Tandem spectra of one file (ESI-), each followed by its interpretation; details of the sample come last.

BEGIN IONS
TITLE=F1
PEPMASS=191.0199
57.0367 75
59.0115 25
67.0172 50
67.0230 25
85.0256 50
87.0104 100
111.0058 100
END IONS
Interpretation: The ion is C6H7O7-. This scan alone may not settle the call. Some main peaks are unassigned, so the spectrum may be mixed. Retention time: 7.2 min.

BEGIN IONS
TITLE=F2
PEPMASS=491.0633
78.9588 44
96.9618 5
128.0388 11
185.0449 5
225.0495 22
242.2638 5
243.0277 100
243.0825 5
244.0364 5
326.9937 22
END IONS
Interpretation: Formula candidates: C12H21N4O13P2- 0.12. Retention time: 7.1 min.

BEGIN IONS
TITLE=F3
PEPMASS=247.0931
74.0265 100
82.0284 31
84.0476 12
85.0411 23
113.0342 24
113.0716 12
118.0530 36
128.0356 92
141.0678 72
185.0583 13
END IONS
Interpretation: The ion is C9H15N2O6-. Likely class: Carboxylic acids and derivatives. Estimated probability 1.00. Retention time: 7.0 min.
Assigned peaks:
  m/z 82.0284 C4H4NO-
  m/z 85.0411 C3H5N2O-
  m/z 113.0342 C4H5N2O2-
  m/z 113.0716 C5H9N2O-
  m/z 128.0356 C5H6NO3-
  m/z 141.0678 C6H9N2O2-
  m/z 185.0583 C7H9N2O4- (C2H6O2 lost)

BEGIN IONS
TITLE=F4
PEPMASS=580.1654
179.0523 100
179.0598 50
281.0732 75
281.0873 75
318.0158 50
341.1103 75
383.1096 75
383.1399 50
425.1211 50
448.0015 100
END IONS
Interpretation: C20H35ClNO16-; most likely C20H35NO16 as [M+Cl]-. No structure assigned. This scan alone may not settle the call. Estimated probability 0.75. Retention time: 7.2 min.
Candidates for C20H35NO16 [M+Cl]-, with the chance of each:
  9% alpha-Man-(1->3)-Man-(1->4)-GlcNAc, CC(=O)NC1C(O)OC(CO)C(OC2OC(CO)C(O)C(OC3OC(CO)C(O)C(O)C3O)C2O)C1O
  4% CC(=O)NC1C(O)OC(CO)C(OC2OC(C(O)CO)C(O)C2OC2OC(CO)C(O)C(O)C2O)C1O
  3% CC(=O)NC1C(O)OC(CO)C(OC2OC(CO)C(O)C(O)C2OC2OC(CO)C(O)C(O)C2O)C1O
  84% not listed
Assigned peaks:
  m/z 281.0732 C18H14ClO-
  m/z 281.0873 C10H17O9-
  m/z 318.0158 C15H9ClNO5-
  m/z 341.1103 C12H21O11-
  m/z 383.1096 C15H24ClO9-
  m/z 425.1211 C17H26ClO10-

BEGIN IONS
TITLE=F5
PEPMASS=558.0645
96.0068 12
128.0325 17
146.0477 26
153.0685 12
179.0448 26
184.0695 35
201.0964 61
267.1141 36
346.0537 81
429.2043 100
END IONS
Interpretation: The ion is C15H22N5O14P2-. This scan alone may not settle the call. The spectrum may be mixed. Retention time: 7.2 min.

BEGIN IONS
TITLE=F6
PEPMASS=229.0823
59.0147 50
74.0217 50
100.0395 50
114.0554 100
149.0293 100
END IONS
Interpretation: Tentatively H-Pro-Asp-OH, O=C(O)CC(NC(=O)C1CCCN1)C(=O)O or a related isomer (C9H14N2O5, [M-H]-). This scan alone may not settle the call. Estimated probability 0.51. Retention time: 7.0 min.
Candidates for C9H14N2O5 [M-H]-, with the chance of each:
  51% H-Pro-Asp-OH, O=C(O)CC(NC(=O)C1CCCN1)C(=O)O
  49% not listed
Assigned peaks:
  m/z 59.0147 C2H3O2-
  m/z 100.0395 C4H6NO2-
  m/z 114.0554 C5H8NO2-

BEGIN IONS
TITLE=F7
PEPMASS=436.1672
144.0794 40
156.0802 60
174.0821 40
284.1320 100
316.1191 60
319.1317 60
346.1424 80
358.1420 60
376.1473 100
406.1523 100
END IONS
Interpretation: Mass differences fit C2H4O2 to 376.1473. Retention time: 7.1 min.

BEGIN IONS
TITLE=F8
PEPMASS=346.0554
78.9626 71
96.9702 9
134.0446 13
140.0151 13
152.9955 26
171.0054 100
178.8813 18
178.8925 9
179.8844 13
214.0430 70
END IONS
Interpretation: Tentative composition C9H17NO11P-. Retention time: 7.2 min.

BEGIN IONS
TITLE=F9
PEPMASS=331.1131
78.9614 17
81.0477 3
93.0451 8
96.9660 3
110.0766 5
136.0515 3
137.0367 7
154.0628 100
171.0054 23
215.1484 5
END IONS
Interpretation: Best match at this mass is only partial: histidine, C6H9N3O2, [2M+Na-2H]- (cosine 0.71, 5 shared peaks). Retention time: 6.9 min.

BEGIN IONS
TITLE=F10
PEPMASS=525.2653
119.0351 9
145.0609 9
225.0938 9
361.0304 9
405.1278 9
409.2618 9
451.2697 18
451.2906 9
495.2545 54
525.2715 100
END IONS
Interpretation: Mass differences fit CH2O to 495.2545. By mass alone: 145.0609 C5H9N2O3-. Retention time: 6.9 min.

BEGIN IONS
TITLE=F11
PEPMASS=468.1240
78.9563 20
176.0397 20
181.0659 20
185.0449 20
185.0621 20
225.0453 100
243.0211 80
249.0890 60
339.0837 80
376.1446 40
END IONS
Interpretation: Mass differences fit C5H7NO3 to 339.0837. The spectrum may be mixed. Retention time: 7.1 min.

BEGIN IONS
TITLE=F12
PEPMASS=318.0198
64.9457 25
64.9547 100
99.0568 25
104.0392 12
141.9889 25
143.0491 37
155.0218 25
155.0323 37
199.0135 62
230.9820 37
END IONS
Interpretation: The ion is C8H13N3NaO5S2-. Likely class: Carboxylic acids and derivatives. This ion alone may not settle the call. Estimated probability 0.98. Retention time: 7.1 min.
Assigned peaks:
  m/z 99.0568 C4H7N2O-
  m/z 141.9889 C3N3O4-

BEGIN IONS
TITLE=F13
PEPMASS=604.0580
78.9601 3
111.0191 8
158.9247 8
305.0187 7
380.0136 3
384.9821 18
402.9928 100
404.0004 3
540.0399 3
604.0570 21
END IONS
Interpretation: The ion is C17H24N3O17P2-. Retention time: 7.3 min.

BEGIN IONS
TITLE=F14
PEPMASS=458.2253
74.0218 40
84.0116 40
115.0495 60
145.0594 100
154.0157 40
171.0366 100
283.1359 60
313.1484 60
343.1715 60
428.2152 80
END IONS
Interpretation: Mass differences fit CH2O to 428.2152. Retention time: 6.9 min.

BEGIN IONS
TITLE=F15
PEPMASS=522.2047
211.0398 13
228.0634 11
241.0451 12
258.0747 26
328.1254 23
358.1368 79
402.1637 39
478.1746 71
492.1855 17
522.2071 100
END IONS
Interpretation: Formula candidates: C31H28N3O5- 0.28. Retention time: 7.1 min.

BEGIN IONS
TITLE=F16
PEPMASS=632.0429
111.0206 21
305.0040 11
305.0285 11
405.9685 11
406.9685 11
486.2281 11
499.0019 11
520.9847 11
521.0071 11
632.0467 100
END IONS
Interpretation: Tentative composition C18H21N5NaO15P2-. This ion alone may not settle the call. Estimated probability 0.78. Retention time: 6.9 min.

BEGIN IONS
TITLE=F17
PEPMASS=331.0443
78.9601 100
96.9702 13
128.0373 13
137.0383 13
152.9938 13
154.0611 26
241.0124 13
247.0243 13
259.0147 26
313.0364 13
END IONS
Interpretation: Reads as inorganic or metal-containing ion. This scan alone may not settle the call. Estimated probability 0.78. Retention time: 7.1 min.

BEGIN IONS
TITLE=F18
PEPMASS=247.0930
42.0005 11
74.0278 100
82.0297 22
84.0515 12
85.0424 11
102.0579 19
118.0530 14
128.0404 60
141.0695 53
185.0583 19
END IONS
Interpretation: The ion is C9H15N2O6-. This scan alone may not settle the call. Some main peaks are unassigned, so the spectrum may be mixed. Retention time: 7.0 min.

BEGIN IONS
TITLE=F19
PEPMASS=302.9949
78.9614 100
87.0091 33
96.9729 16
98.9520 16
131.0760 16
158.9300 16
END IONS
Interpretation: Reads as inorganic or metal-containing ion. Estimated probability 0.65. Retention time: 7.3 min.

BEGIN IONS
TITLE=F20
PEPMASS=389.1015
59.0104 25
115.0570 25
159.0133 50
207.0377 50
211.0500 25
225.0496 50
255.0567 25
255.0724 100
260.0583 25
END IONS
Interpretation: Formula candidates: C15H21N2O8S- 0.20. Mass differences fit C5H7NO3 to 260.0583. Retention time: 7.0 min.

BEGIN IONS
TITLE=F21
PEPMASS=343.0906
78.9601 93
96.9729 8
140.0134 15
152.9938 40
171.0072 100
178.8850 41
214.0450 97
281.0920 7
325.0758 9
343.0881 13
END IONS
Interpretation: C10H20N2O9P-; most likely C10H21N2O9P as [M-H]-. No structure assigned. Likely class: Carboxylic acids and derivatives. This scan alone may not settle the call. Estimated probability 0.90. Retention time: 7.2 min.
Candidates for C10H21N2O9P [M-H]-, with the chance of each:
  18% NC(CCC(=O)NCCOP(=O)(O)OCC(O)CO)C(=O)O (in silico)
  3% NC(=O)CCC(NCCOP(=O)(O)OCC(O)CO)C(=O)O (in silico)
  79% not listed
Assigned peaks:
  m/z 78.9601 O3P-
  m/z 281.0920 C9H18N2O6P- (CH2O3 lost)
  m/z 343.0881 C10H20N2O9P- (precursor)

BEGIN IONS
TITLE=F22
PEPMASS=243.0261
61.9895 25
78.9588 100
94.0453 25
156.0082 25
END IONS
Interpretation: The ion is C6H12O8P-. This scan alone may not settle the call. Estimated probability 0.94. Retention time: 7.0 min.
Assigned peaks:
  m/z 78.9588 O3P-

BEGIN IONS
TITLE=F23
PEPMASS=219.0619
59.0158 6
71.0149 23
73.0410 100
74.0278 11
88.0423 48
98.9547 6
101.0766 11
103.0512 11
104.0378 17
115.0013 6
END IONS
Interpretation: [M-H]- of C7H12N2O6; probably H-ser-asp-oh, NC(CO)C(=O)NC(CC(=O)O)C(=O)O or a near isomer. Likely class: Carboxylic acids and derivatives. Estimated probability 0.73. Retention time: 7.2 min.
Candidates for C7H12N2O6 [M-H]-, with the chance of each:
  73% H-ser-asp-oh, NC(CO)C(=O)NC(CC(=O)O)C(=O)O
  27% not listed
Assigned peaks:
  m/z 71.0149 C3H3O2-
  m/z 73.0410 C2H5N2O-
  m/z 103.0512 C3H7N2O2-

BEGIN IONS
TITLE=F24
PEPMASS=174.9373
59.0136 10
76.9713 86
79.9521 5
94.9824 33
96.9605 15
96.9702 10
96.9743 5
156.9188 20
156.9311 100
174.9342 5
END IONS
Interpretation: Reads as inorganic or metal-containing ion. Estimated probability 0.80. Retention time: 7.3 min.

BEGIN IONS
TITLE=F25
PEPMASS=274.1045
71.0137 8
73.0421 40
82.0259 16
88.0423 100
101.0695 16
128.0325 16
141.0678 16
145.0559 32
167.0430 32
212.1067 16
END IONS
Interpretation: Tentative composition C10H16N3O6-. This scan alone may not settle the call. Some main peaks are unassigned, so the spectrum may be mixed. Retention time: 7.1 min.

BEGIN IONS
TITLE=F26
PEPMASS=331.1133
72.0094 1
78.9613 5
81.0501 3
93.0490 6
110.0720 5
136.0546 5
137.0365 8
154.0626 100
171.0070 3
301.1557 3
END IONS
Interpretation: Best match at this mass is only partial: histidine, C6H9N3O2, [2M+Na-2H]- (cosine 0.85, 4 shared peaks). Retention time: 7.0 min.

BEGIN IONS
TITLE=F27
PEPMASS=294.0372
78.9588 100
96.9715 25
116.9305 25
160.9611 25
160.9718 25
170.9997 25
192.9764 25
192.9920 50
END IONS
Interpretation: C7H14NNaO8P-; most likely C7H16NO8P as [M+Na-2H]-. No structure assigned. This ion alone may not settle the call. Estimated probability 0.84. Retention time: 6.9 min.
Assigned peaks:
  m/z 78.9588 O3P-
  m/z 160.9611 C2H3NaO5P-
  m/z 192.9920 C5H6O6P-

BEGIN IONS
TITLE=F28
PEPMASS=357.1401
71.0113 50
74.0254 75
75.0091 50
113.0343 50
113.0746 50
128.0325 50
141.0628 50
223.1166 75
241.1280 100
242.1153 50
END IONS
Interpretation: By mass alone: 113.0343 C4H5N2O2-, 75.0091 C2H3O3-, 74.0254 C2H4NO2-. Retention time: 7.2 min.

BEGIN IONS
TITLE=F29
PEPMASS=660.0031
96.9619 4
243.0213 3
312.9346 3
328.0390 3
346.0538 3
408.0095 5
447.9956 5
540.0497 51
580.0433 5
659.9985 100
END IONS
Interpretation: Tentative composition C15H21N5NaO17P2S-. This ion alone may not settle the call. Retention time: 7.2 min.

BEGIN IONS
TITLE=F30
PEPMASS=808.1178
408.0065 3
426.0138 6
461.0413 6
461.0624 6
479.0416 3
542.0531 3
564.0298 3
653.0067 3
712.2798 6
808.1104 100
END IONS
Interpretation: Tentatively Acetyl-CoA, CC(=O)SCCNC(=O)CCNC(=O)C(O)C(C)(C)COP(=O)(O)OP(=O)(O)OCC1OC(n2cnc3c(N)ncnc32)C(O)C1OP(=O)(O)O or a related isomer (C23H38N7O17P3S, [M-H]-). Estimated probability 0.60. Retention time: 7.2 min.
Candidates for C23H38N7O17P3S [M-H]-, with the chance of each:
  39% Acetyl-CoA, CC(=O)SCCNC(=O)CCNC(=O)C(O)C(C)(C)COP(=O)(O)OP(=O)(O)OCC1OC(n2cnc3c(N)ncnc32)C(O)C1OP(=O)(O)O
  12% CC(C)(COP(=O)(O)OP(=O)(O)OCC1OC(n2cnc3c(N)ncnc32)C(O)C1OP(=O)(O)O)C(O)C(=O)NCCC(=O)NCCSCC=O
  6% CC(=O)SCCNC(=O)CCNC(=O)C(O)C(C)(C)COP(=O)(O)OP(=O)(O)OCC1OC(n2cnc3c(N)ncnc32)C(OP(=O)(O)O)C1O
  43% not listed

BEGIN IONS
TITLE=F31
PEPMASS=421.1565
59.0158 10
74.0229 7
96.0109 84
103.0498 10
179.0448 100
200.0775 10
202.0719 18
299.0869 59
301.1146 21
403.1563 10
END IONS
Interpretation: Tentative composition C15H25N4O10-. Estimated probability 0.53. Retention time: 7.1 min.
Assigned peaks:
  m/z 103.0498 C3H7N2O2-
  m/z 179.0448 C8H7N2O3-
  m/z 200.0775 C5H14NO7-
  m/z 202.0719 C8H12NO5-

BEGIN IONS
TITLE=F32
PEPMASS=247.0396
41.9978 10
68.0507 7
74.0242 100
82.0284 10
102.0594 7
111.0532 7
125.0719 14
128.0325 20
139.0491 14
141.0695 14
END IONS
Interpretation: C8H11N2O5S-; most likely C8H12N2O5S as [M-H]-. No structure assigned. Likely class: Carboxylic acids and derivatives. Estimated probability 0.86. The spectrum may be mixed. Retention time: 7.2 min.
Candidates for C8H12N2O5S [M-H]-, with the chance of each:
  15% O=C(O)CNC(=O)C1CSCC(C(=O)O)N1 (in silico)
  85% not listed
Assigned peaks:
  m/z 41.9978 CNO-
  m/z 68.0507 C4H6N-
  m/z 74.0242 C2H4NO2-
  m/z 82.0284 C4H4NO-
  m/z 125.0719 C6H9N2O-

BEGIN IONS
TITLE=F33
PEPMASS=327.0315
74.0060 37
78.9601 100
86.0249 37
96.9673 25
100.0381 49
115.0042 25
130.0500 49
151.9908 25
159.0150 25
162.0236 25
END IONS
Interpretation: By mass alone: 115.0042 C4H3O4-, 86.0249 C3H4NO2-. Retention time: 7.0 min.

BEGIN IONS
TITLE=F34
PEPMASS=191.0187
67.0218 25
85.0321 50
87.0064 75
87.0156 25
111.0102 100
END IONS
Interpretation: The ion is C6H7O7-. Some main peaks are unassigned, so the spectrum may be mixed. Retention time: 7.2 min.

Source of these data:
Organism or sample type: Homo sapiens
Instrument: ABI Sciex 6600 TripleTOF
Sample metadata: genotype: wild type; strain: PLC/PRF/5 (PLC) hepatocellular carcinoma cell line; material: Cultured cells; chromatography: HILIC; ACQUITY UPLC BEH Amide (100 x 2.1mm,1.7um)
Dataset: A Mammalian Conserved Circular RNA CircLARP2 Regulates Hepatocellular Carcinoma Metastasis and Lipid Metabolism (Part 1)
